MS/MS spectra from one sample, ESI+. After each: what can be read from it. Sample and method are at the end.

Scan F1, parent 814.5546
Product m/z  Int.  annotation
812.5384  146
798.5683  112
686.4653  140  C41H67O6P+•
673.4999  118
630.4841  92
537.3925  263  C28H58O7P+
512.3540  86
505.3366  95
489.2899  92
402.2652  104  C24H36NO4+
394.2481  89
280.2771  88
221.0034  94
186.0751  125  C8H12NO4+
185.0798  295
184.0742  999  C5H15NO4P+
161.0598  112  C10H9O2+
142.9589  86
Annotation: Best ion formula, uncertain: C44H81NO10P+. A better scan would help confirm this. Retention time: 534 s.

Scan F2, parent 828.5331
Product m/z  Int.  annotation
828.5426  291  C44H79NO11P+ precursor
591.4584  96  C36H63O6+
576.5001  88  C36H66NO4+
511.1042  106
502.2271  91
488.1784  105  C22H33O10P+•
473.3208  106
426.2016  91
359.0965  96
341.3100  93
319.2681  106
185.0811  206  C9H13O4+
184.1083  109
184.0745  999  C5H15NO4P+
174.1196  103
125.1350  94
86.1090  106
45.9600  88
Annotation: Likely formula C44H78NO11P ([M+H]+, ion C44H79NO11P+). A better scan would help confirm this. Retention time: 535 s.
Possible structures for C44H78NO11P [M+H]+ (probability): CCCCCC=CCC1C(=CC2OC2CCCC(=O)OC(COC(=O)CCCCCCCCCCCCCCC)COP(=O)([O-])OCC[N+](C)(C)C)C(=O)CC1O: 0.28; CCC=CCC(O)C=CC1C2CC(OO2)C1CC=CCCCC(=O)OC(COC(=O)CCCCCCCCCCCCCCC)COP(=O)([O-])OCC[N+](C)(C)C: 0.05; something else: 0.67

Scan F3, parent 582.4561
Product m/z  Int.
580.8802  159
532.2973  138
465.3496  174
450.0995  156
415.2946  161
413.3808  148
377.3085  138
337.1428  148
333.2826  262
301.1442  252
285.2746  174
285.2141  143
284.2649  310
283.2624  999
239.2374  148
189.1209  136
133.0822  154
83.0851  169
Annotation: Low-mass fragments fit 83.0851 C6H11+. No formula scored well. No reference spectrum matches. Retention time: 536 s.

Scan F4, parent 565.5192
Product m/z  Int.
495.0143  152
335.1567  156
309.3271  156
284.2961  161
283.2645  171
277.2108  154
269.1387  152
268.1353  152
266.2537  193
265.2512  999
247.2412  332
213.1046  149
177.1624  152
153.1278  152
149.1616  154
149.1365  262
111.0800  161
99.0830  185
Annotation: Ion formula C36H69O4+; adduct and structure open. Much of the strong signal is not assigned to this ion. Retention time: 550 s.

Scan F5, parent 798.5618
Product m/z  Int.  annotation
796.5815  99
781.5494  76
780.9888  83
780.5790  104
780.5415  168
537.3948  134  C31H56NO4P+•
494.3859  76  C29H52NO5+
419.3225  78
417.2572  80
378.7459  81
355.1181  87  C20H19O6+
282.2673  103
198.9945  101
185.0863  82
184.0726  999  C5H15NO4P+
182.1095  91
159.0329  86
159.0053  81  C2H8O6P+
Annotation: Likely formula C44H80NO9P ([M+H]+, ion C44H81NO9P+). Likely class: Glycerophospholipids. Retention time: 558 s.

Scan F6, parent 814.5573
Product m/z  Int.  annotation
814.5676  48  C44H81NO10P+ precursor
752.4757  53
751.4432  47
631.5809  43
627.5309  44  C41H71O4+ loss of C3H10NO6P
607.7363  41
538.4047  82  C31H57NO4P+
537.3969  225
484.2959  40
375.2850  47
333.1116  46
313.1814  41  C20H25O3+
301.1504  44
185.0779  117
184.0750  999  C12H10NO+
104.1119  41
Annotation: Likely the lipid PC 36:4;O2 (C44H80NO10P, [M+H]+). Retention time: 567 s.

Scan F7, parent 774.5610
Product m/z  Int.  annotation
757.5780  147
756.5462  259
675.6641  145
617.5178  121
617.4829  153
537.4455  115  C33H62O3P+
537.3926  476  C28H58O7P+
500.3615  113
496.3528  117
398.2878  123  C22H40NO5+
386.2683  115
330.1240  145  C18H21NO3P+
241.1162  142
185.0781  157
184.1107  162  C6H19NO3P+
184.0746  999  C12H10NO+
143.0776  128
97.1023  123
Annotation: Best ion formula, uncertain: C42H81NO9P+. Retention time: 577 s.

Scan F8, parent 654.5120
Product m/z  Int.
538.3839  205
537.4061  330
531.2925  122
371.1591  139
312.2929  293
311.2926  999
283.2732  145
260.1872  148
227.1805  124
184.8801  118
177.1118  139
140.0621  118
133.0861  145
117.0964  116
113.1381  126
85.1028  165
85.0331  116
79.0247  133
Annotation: Best ion formula, uncertain: C34H72NO10+. A better scan would help confirm this. Retention time: 579 s.

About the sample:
Source: Mus musculus
Acquired on: maXis
Sample: health: healthy; sex: female; extract: ethanol-water (9:1); genotype: germ free; method: extraction ethanol-water (9:1); C18 positive ESI
Study: 3D Germ Free and Specific Pathogen Free Mice
